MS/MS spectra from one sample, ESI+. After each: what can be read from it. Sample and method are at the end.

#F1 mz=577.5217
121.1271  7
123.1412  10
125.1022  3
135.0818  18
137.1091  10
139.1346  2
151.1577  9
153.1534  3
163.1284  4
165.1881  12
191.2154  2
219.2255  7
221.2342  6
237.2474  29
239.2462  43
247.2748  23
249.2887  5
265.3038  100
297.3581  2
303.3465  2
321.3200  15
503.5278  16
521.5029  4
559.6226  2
Ion formula C37H69O4+; adduct and structure open. This scan alone may not settle the call. Much of the strong signal is not assigned to this ion. Elutes at 1021 s.

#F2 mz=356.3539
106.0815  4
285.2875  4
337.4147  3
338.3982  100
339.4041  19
Ion formula C22H46NO2+; adduct and structure open. Much of the strong signal is not assigned to this ion. Elutes at 1022 s.

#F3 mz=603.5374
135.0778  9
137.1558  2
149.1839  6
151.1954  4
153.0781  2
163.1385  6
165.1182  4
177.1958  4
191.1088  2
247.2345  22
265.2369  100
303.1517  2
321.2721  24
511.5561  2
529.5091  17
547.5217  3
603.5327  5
Ion formula C39H71O4+; adduct and structure open. This scan alone may not settle the call. Much of the strong signal is not assigned to this ion. Elutes at 1024 s.

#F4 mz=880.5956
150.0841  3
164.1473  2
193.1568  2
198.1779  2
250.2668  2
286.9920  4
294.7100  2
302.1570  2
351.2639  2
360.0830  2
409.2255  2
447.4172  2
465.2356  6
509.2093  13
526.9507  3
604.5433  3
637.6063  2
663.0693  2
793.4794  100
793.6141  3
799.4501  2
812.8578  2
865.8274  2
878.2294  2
Ion formula probably C45H87NO13P+. This scan alone may not settle the call. Elutes at 1026 s.

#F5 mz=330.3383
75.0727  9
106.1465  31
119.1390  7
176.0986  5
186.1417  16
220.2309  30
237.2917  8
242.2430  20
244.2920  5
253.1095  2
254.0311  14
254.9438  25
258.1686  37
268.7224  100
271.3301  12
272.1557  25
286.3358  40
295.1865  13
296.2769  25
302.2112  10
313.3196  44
Ion formula probably C20H44NO2+. Much of the strong signal is not assigned to this ion. Elutes at 1027 s.

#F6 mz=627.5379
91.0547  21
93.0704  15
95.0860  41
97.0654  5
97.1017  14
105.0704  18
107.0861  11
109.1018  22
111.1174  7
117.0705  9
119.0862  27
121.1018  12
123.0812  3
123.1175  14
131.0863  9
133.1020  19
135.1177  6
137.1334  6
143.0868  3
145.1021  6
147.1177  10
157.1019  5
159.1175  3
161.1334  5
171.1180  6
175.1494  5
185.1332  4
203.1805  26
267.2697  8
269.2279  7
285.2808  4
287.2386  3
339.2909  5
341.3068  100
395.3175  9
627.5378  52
Ion formula probably C41H71O4+. Elutes at 1027 s.
Fragment ions: 91.0547 = C7H7+ | 93.0704 = C7H9+ | 95.0860 = C7H11+ | 97.0654 = C6H9O+ | 97.1017 = C7H13+ | 105.0704 = C8H9+ | 107.0861 = C8H11+ | 109.1018 = C8H13+ | 111.1174 = C8H15+ | 117.0705 = C9H9+ | 119.0862 = C9H11+ | 121.1018 = C9H13+ | 123.1175 = C9H15+ | 131.0863 = C10H11+ | 133.1020 = C10H13+ | 135.1177 = C10H15+ | 137.1334 = C10H17+ | 145.1021 = C11H13+ | 147.1177 = C11H15+ | 157.1019 = C12H13+ | 161.1334 = C12H17+ | 171.1180 = C13H15+ | 175.1494 = C13H19+ | 203.1805 = C15H23+ | 267.2697 = C18H35O+ | 269.2279 = C20H29+ | 339.2909 = C21H39O3+ | 341.3068 = C21H41O3+ | 395.3175 = C24H43O4+ | 627.5378 = C41H71O4+ precursor

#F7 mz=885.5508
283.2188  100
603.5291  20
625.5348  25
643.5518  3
Ion formula C45H83NaO13P+; adduct and structure open. This scan alone may not settle the call. Elutes at 1029 s.

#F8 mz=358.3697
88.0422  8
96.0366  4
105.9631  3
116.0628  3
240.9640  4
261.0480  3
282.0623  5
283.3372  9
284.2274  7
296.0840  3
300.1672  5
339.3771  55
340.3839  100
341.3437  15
Ion formula probably C22H48NO2+. Much of the strong signal is not assigned to this ion. Elutes at 1029 s.

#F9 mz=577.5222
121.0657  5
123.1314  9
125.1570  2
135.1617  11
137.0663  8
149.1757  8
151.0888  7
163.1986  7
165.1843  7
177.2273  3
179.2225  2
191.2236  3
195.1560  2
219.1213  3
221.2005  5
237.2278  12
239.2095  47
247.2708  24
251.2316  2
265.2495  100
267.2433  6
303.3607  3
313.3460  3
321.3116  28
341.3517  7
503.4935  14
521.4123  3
Ion formula probably C37H69O4+. This scan alone may not settle the call. Much of the strong signal is not assigned to this ion. Elutes at 1031 s.

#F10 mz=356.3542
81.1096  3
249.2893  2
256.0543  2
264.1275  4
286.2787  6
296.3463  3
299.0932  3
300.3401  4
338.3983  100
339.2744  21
Ion formula C22H46NO2+; adduct and structure open. Much of the strong signal is not assigned to this ion. Elutes at 1032 s.

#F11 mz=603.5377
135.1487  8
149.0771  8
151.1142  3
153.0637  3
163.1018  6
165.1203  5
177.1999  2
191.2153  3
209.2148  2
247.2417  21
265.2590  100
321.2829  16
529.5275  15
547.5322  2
Ion formula C39H71O4+; adduct and structure open. Much of the strong signal is not assigned to this ion. Elutes at 1033 s.

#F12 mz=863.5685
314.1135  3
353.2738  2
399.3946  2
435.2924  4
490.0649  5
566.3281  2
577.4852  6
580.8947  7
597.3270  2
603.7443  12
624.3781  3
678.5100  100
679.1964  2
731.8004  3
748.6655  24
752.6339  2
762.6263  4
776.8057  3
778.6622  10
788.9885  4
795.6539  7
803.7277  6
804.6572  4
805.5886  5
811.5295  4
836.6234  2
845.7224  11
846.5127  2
A weak lead: PI 36:2, C45H83O13P, [M+H]+. Another ion of the same compound would help confirm this. Confidence 0.68. Elutes at 1034 s.
Fragment ions: 577.4852 = C36H65O5+ | 678.5100 = C40H70O8+•

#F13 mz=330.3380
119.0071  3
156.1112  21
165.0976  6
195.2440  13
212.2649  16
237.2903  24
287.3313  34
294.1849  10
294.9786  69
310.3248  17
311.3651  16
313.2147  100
Ion formula probably C20H44NO2+. Much of the strong signal is not assigned to this ion. Elutes at 1036 s.

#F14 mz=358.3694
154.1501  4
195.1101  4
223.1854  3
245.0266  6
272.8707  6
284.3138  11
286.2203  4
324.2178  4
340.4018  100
Ion formula probably C22H48NO2+. Elutes at 1039 s.

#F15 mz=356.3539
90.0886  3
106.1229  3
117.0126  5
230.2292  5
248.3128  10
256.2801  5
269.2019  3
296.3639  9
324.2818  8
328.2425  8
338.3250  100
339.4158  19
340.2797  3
Ion formula C22H46NO2+; adduct and structure open. Much of the strong signal is not assigned to this ion. Elutes at 1040 s.

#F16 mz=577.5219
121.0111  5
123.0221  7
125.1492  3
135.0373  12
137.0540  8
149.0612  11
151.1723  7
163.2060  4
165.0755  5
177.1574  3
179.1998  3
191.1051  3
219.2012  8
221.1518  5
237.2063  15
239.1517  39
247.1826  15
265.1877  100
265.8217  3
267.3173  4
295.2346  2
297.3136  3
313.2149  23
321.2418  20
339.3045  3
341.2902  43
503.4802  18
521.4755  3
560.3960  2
Ion formula probably C37H69O4+. This scan alone may not settle the call. Much of the strong signal is not assigned to this ion. Elutes at 1040 s.

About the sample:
Organism: Homo sapiens
Acquired on: LTQ Orbitrap Velos
Preparation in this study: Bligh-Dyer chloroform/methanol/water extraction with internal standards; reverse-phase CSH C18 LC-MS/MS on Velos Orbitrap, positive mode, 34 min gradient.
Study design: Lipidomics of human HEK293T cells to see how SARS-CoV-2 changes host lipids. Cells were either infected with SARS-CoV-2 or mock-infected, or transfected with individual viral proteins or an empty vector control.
Run details: time: 48 h; material: cells; strain: HEK293T; treatment: viral protein orf10 plasmid
Data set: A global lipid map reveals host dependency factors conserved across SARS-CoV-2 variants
